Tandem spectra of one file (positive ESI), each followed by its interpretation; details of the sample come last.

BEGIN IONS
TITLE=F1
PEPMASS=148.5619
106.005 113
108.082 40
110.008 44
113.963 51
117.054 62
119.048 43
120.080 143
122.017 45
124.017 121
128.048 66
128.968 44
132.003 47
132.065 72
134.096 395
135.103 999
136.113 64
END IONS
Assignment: Formula: undetermined. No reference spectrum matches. Observed at 321 s.

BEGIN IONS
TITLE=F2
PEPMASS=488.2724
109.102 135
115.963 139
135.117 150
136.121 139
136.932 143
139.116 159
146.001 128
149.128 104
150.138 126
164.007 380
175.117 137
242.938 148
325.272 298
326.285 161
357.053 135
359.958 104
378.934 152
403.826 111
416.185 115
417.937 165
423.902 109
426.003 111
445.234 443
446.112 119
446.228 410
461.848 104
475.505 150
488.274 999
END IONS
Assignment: Tentative composition C22H44NNaO7P+. A better scan would help confirm this. Observed at 522 s.

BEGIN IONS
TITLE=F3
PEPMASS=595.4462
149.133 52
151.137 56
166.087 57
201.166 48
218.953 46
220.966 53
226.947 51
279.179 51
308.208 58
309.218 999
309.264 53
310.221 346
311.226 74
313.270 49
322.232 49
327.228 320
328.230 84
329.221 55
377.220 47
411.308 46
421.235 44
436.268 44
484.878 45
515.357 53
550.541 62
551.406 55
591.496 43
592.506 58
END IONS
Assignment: Fragments with one fitting formula: 149.133 C11H17+. Formula candidates: C30H64N2O7P+, score 0.10. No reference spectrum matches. Observed at 729 s.

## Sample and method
Organism or sample type: Veillonella sp. 6127
Mass spectrometer: maXis
Preparation in this study: Biofilm ethyl acetate extraction, then acetonitrile/methanol; UHPLC Kinetex C18 with maXis qTOF, positive ESI, m/z 100-2000, data-dependent MS/MS.
Run details: material: biofilm extract
Data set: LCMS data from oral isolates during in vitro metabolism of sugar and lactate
